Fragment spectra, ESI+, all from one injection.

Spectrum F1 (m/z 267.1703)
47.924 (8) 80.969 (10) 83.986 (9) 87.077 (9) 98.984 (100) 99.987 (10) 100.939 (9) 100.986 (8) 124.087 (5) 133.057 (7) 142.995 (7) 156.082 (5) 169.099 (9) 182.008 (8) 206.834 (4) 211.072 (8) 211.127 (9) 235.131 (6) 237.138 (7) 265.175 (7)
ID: Likely formula C12H27O4P ([M+H]+, ion C12H28O4P+). Class: Organic phosphoric acids and derivatives. This scan alone may not settle the call. Eluted at 5.7 min.
Annotated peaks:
98.984: H4O4P+
169.099: C6H18O3P+ loss of C6H10O

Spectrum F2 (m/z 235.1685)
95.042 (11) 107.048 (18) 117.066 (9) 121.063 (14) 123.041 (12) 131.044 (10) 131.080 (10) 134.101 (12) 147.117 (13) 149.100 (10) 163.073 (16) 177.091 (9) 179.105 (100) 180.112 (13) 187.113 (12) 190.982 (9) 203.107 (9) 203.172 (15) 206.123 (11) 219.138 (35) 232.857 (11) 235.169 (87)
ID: Ion formula probably C15H23O2+. Eluted at 5.8 min.
Annotated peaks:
107.048: C7H7O+
121.063: C8H9O+
147.117: C11H15+ loss of C4H8O2
177.091: C11H13O2+ loss of C4H10
179.105: C11H15O2+ loss of C4H8
187.113: C13H15O+ loss of C2H8O
219.138: C14H19O2+ loss of CH4
235.169: C15H23O2+ (precursor)

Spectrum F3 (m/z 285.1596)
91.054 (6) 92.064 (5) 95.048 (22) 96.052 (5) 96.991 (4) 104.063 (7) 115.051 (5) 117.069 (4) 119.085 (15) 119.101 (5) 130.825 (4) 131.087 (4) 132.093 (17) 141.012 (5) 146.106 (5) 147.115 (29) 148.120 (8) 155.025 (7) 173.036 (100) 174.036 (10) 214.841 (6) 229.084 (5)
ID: Likely formula C15H25O3P ([M+H]+, ion C15H26O3P+). Class: Benzene and substituted derivatives. This scan alone may not settle the call. Eluted at 5.9 min.
Annotated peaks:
91.054: C7H7+
117.069: C9H9+
119.085: C9H11+
147.115: C11H15+
173.036: C7H10O3P+

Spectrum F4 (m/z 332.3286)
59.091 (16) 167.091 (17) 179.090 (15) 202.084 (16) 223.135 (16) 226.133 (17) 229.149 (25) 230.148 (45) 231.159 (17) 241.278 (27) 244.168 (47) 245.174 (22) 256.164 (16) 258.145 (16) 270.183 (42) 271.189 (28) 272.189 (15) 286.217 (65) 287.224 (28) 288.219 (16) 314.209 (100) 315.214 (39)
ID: Ion formula probably C23H42N+. This scan alone may not settle the call. Some main peaks are unassigned, so the spectrum may be mixed. Eluted at 6.0 min.

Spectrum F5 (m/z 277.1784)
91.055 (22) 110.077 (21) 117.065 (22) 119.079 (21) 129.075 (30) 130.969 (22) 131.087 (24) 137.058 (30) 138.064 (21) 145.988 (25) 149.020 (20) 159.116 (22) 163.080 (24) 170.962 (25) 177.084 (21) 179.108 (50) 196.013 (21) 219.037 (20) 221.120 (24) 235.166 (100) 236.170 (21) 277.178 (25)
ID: Ion formula probably C17H25O3+. This scan alone may not settle the call. Some main peaks are unassigned, so the spectrum may be mixed. Eluted at 6.0 min.

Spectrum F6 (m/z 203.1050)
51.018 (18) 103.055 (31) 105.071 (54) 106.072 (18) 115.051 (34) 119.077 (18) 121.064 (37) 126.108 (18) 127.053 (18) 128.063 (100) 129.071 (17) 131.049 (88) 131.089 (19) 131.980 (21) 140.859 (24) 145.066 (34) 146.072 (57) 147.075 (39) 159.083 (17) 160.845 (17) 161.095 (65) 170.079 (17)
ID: Ion formula probably C13H15O2+. Eluted at 6.0 min.
Annotated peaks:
103.055: C8H7+
105.071: C8H9+ loss of C5H6O2
121.064: C8H9O+ loss of C5H6O
127.053: C10H7+ loss of C3H8O2
129.071: C10H9+ loss of C3H6O2
131.049: C9H7O+ loss of C4H8O
145.066: C10H9O+ loss of C3H6O
161.095: C11H13O+ loss of C2H2O
Possible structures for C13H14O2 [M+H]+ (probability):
octadecanoyl-[ACP], C=C(C)C1Cc2cc(C(C)=O)ccc2O1 (0.09)
COc1ccc2c(c1)C1CC(=O)C1CC2 (0.05)
COc1cccc2c1C1CC(=O)C1CC2 (0.05)
none of these (0.81)

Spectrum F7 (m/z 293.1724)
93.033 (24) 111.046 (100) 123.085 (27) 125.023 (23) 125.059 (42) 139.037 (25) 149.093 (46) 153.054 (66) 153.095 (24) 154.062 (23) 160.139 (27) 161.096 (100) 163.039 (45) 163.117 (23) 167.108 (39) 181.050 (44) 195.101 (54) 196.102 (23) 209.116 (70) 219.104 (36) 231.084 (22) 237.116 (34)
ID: Ion formula probably C17H25O4+. This scan alone may not settle the call. Some main peaks are unassigned, so the spectrum may be mixed. Eluted at 6.0 min.

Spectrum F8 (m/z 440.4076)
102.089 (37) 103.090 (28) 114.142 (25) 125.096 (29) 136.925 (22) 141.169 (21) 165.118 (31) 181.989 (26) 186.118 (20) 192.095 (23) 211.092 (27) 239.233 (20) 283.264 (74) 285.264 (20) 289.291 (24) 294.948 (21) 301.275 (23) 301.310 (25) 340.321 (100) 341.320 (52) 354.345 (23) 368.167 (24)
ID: Ion formula C27H54NO3+; adduct and structure open. This scan alone may not settle the call. Some main peaks are unassigned, so the spectrum may be mixed. Eluted at 6.0 min.

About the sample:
Mass spectrometer: maXis
Run type: standard
Dose: 10 µM
Extract: methanol
Study: NIH Pharmacologically Active Library
